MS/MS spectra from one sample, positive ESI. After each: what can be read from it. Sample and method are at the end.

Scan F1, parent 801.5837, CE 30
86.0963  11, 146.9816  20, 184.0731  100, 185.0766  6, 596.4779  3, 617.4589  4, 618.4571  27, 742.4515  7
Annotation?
Tentative composition C44H83NO9P+. Likely class: Glycerophospholipids. The selected precursor is its M+1 isotope peak. Confidence 0.90. The spectrum may be mixed. It comes off at 7.4 min.

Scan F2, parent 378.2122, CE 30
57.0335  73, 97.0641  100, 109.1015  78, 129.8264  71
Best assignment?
Likely formula C17H28O8 ([M+NH4]+, ion C17H32NO8+). This scan alone may not settle the call. Confidence 0.86. It comes off at 7.4 min.
Peak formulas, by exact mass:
- m/z 109.1015 C8H13+
- m/z 97.0641 C6H9O+
- m/z 57.0335 C3H5O+
Candidates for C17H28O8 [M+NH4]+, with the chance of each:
- C(OCC(COCC1CO1)(COCC1CO1)COCC1CO1)C1CO1, p=34%
- CCC(=O)OCC(COC(=O)CC)(COC(=O)CC)COC(=O)CC, p=5%
- not listed, p=61%

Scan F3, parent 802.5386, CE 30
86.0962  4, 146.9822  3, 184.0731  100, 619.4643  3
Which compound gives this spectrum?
Likely formula C46H76NO8P ([M+H]+, ion C46H77NO8P+). Likely class: Glycerophospholipids. This scan alone may not settle the call. Confidence 0.83. It comes off at 7.4 min.
Peak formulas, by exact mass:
- m/z 184.0731 C5H15NO4P+
- m/z 86.0962 C5H12N+

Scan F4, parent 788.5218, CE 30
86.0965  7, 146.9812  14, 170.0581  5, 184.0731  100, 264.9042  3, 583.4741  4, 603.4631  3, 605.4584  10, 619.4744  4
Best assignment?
Tentative composition C45H75NO8P+. Likely class: Glycerophospholipids. Confidence 0.89. The spectrum may be mixed. It comes off at 7.4 min.
Peak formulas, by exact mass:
- m/z 605.4584 C43H59NO+•
- m/z 184.0731 C5H15NO4P+
- m/z 170.0581 C4H13NO4P+
- m/z 86.0965 C5H12N+

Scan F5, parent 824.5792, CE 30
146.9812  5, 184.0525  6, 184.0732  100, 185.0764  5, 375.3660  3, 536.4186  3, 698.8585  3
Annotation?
Probably PC 38:5;O, C46H82NO9P, as [M+H]+. Confidence 0.81. It comes off at 7.5 min.
Peak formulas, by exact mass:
- m/z 184.0732 C5H15NO4P+

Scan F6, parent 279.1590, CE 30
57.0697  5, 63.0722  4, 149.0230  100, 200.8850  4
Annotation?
Likely formula C16H22O4 ([M+H]+, ion C16H23O4+). Likely class: Benzene and substituted derivatives. Confidence 0.75. It comes off at 7.5 min.
Peak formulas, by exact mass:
- m/z 149.0230 C8H5O3+ (loss of C8H18O)
- m/z 57.0697 C4H9+
Candidates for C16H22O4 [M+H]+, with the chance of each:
- Dibutyl phthalate, CCCCOC(=O)c1ccccc1C(=O)OCCCC, p=28%
- Diisobutyl phthalate, CC(C)COC(=O)c1ccccc1C(=O)OCC(C)C, p=18%
- Octyl hydrogen phthalate, CCCCCCCCOC(=O)c1ccccc1C(=O)O, p=4%
- not listed, p=50%

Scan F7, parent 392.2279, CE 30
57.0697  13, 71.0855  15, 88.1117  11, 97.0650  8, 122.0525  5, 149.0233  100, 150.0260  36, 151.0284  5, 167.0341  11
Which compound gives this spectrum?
Tentative composition C18H34NO8+. This spectrum alone may not be enough to confirm it. Confidence 0.73. The spectrum may be mixed. It comes off at 7.5 min.
Peak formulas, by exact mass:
- m/z 167.0341 C8H7O4+
- m/z 149.0233 C8H5O3+
- m/z 97.0650 C6H9O+
- m/z 71.0855 C5H11+
- m/z 57.0697 C4H9+

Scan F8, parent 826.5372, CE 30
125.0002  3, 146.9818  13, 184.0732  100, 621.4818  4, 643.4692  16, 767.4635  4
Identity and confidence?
The ion is C46H78NNaO8P+. Likely class: Glycerophospholipids. This scan alone may not settle the call. Confidence 0.92. It comes off at 7.5 min.
Peak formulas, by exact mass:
- m/z 146.9818 C2H5NaO4P+

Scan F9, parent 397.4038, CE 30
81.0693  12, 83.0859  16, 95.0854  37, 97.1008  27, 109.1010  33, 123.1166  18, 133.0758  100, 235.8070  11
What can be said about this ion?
Tentative composition C26H53O2+. This scan alone may not settle the call. Confidence 0.81. It comes off at 7.5 min.
Peak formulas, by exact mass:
- m/z 123.1166 C9H15+
- m/z 109.1010 C8H13+
- m/z 97.1008 C7H13+
- m/z 95.0854 C7H11+
- m/z 83.0859 C6H11+
- m/z 81.0693 C6H9+

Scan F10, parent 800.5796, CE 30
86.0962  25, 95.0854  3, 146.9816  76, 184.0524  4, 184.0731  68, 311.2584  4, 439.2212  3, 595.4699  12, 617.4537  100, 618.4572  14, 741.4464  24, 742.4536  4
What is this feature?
Likely formula C44H82NO9P ([M+H]+, ion C44H83NO9P+). Likely class: Glycerophospholipids. Confidence 0.70. The spectrum may be mixed. It comes off at 7.5 min.
Peak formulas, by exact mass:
- m/z 617.4537 C34H66O7P+ (loss of C10H17NO2)
- m/z 595.4699 C32H68O7P+
- m/z 311.2584 C19H35O3+
- m/z 184.0731 C5H15NO4P+
- m/z 86.0962 C5H12N+

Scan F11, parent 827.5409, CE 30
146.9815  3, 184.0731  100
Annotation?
The ion is C46H78NNaO8P+. Likely class: Glycerophospholipids. The selected precursor is its M+1 isotope peak. Confidence 0.96. It comes off at 7.5 min.

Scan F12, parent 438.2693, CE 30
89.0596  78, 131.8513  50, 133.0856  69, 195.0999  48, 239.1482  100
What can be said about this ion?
Tentative composition C20H40NO9+. This ion alone may not settle the call. Confidence 0.72. The spectrum may be mixed. It comes off at 7.5 min.
Peak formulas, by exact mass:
- m/z 239.1482 C10H23O6+ (loss of C10H17NO3)
- m/z 133.0856 C6H13O3+
- m/z 89.0596 C4H9O2+

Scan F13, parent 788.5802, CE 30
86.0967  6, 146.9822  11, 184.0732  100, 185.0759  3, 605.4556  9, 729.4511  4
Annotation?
Probably PS O-37:2, C43H82NO9P, as [M+H]+. Confidence 0.71. It comes off at 7.5 min.
Peak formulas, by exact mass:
- m/z 184.0732 C5H15NO4P+
- m/z 86.0967 C5H12N+

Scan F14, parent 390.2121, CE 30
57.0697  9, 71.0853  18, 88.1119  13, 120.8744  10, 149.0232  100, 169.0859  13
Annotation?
By mass alone: 169.0859 C9H13O3+, 88.1119 C5H14N+, 71.0853 C5H11+, 57.0697 C4H9+. Formula: undetermined. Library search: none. The spectrum may be mixed. It comes off at 7.5 min.

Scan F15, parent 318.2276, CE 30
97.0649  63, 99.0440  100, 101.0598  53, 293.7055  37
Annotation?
Tentative composition C16H32NO5+. This scan alone may not settle the call. Confidence 0.70. The spectrum may be mixed. It comes off at 7.5 min.
Peak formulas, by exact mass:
- m/z 101.0598 C5H9O2+
- m/z 99.0440 C5H7O2+
- m/z 97.0649 C6H9O+

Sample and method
Acquired on: Thermo Orbitrap ID-X Tribrid
Study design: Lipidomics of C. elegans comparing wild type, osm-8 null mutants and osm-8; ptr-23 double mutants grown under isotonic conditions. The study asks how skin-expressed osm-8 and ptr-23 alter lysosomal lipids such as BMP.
Run details: run type: pooled QC; method: positive mode lipidomics, C18; chromatography: Reversed phase; Thermo Accucore Vanquish C18+ UHPLC (100 x 2.1mm, 1.5um); material: Worms
Study: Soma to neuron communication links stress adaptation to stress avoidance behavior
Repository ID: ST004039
